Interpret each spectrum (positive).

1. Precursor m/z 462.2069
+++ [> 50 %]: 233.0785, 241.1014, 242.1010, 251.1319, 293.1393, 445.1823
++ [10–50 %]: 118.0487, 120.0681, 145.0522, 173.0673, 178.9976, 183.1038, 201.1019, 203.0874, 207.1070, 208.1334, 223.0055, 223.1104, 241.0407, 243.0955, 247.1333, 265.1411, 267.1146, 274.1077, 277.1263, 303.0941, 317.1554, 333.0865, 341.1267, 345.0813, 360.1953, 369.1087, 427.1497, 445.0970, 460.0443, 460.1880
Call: Precursor loses NH3 to 445.1823. Fragments with one fitting formula: 118.0487 C4H8NO3+. Tentative formulas, best first: C19H32N3O10+ (96% of fragment height); C23H32N3O5S+ (92% of fragment height). Retention 2.8 min.

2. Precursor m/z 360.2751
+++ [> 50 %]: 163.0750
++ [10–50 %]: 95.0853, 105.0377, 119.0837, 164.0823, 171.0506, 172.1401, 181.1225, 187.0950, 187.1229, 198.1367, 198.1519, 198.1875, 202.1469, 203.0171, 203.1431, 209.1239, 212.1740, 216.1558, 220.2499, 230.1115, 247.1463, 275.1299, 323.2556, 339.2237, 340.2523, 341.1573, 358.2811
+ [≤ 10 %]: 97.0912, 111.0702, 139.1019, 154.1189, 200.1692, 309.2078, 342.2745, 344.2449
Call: Ion formula probably C19H38NO5+. A better scan would help confirm this. Some main peaks are unassigned, so the spectrum may be mixed. Retention 4.4 min.

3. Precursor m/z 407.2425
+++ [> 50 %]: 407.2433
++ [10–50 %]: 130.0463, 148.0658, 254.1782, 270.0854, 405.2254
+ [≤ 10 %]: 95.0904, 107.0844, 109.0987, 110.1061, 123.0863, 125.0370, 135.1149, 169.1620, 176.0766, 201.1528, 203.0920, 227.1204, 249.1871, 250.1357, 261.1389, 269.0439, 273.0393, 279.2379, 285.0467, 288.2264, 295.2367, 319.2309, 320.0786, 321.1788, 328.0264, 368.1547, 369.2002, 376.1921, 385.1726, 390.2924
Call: Ion formula probably C23H35O6+. Another ion of the same compound would help confirm this. Retention 5.3 min.

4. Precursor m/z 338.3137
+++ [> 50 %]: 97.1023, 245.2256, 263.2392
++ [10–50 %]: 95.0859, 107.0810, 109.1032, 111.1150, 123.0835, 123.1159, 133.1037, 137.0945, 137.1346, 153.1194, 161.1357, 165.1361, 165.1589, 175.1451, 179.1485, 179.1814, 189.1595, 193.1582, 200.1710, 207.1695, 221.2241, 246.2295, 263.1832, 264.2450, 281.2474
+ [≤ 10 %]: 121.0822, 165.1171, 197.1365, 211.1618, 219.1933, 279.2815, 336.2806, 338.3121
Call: Ion formula probably C22H41O2+. The selected precursor is its M+1 isotope peak. Retention 7.9 min.

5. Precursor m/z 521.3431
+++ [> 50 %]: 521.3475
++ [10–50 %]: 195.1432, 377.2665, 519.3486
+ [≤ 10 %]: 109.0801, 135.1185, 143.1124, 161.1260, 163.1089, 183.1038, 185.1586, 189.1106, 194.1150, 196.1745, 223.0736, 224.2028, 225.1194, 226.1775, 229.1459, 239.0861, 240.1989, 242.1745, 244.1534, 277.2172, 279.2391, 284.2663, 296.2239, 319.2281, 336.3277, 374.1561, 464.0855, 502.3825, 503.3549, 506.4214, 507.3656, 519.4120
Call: Fragments with one fitting formula: 135.1185 C10H15+. Retention 7.6 min.

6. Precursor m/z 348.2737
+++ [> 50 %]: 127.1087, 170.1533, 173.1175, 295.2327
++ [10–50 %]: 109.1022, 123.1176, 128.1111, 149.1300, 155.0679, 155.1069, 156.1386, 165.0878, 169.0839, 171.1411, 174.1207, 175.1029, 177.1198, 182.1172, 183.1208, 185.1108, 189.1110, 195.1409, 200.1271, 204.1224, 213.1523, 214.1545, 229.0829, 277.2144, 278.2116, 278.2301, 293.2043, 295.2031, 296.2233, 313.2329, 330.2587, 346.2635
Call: Ion formula probably C18H38NO5+. Retention 4.2 min.

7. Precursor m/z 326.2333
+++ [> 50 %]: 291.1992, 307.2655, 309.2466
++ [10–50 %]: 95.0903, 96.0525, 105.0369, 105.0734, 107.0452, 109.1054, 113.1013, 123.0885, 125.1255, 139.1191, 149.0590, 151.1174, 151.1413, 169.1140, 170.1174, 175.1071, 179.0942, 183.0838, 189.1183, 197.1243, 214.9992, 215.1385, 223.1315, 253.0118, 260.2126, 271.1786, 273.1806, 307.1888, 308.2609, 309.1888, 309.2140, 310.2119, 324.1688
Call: Ion formula probably C18H32NO4+. A better scan would help confirm this. Some main peaks are unassigned, so the spectrum may be mixed. Retention 5.4 min.

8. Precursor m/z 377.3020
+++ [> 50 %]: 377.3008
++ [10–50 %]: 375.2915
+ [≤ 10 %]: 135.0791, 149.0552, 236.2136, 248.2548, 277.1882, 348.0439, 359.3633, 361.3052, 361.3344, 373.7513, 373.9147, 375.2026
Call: Tentative formulas, best first: C24H41O3+ (33% of fragment height). Retention 7.9 min.

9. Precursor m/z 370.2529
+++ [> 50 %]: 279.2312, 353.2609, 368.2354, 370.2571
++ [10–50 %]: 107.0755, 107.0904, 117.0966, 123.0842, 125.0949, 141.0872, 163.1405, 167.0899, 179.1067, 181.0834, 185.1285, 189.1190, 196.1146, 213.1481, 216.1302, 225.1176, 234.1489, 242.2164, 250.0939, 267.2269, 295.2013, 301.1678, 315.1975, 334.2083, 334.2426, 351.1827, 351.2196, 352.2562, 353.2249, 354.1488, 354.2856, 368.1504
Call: Ion formula probably C18H37NNaO5+. Another ion of the same compound would help confirm this. Some main peaks are unassigned, so the spectrum may be mixed. Retention 4.7 min.

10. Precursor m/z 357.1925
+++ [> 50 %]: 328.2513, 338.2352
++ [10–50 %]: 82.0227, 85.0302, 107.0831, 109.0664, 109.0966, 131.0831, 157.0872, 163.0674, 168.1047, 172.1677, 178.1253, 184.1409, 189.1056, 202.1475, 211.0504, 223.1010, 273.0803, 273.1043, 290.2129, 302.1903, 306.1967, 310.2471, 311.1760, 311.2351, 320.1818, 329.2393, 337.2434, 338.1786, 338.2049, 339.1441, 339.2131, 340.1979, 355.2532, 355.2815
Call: Fragments with one fitting formula: 109.0664 C7H9O+, 85.0302 C4H5O2+. Retention 4.4 min.

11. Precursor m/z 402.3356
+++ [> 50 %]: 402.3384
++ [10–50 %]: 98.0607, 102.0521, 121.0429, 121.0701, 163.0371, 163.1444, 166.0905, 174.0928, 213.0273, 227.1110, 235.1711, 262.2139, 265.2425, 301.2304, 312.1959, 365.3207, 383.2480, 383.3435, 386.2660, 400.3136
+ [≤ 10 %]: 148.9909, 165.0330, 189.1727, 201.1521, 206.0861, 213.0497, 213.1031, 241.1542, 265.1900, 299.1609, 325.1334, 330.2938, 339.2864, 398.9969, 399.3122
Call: Ion formula C26H44NO2+; adduct and structure open. A better scan would help confirm this. Retention 7.5 min.

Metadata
Species: Homo sapiens
Instrument: maXis
Material: skin swab
Treatment: decomposition of donor body outdoors
Extract: 80% methanol
Clinical group: deceased
Method: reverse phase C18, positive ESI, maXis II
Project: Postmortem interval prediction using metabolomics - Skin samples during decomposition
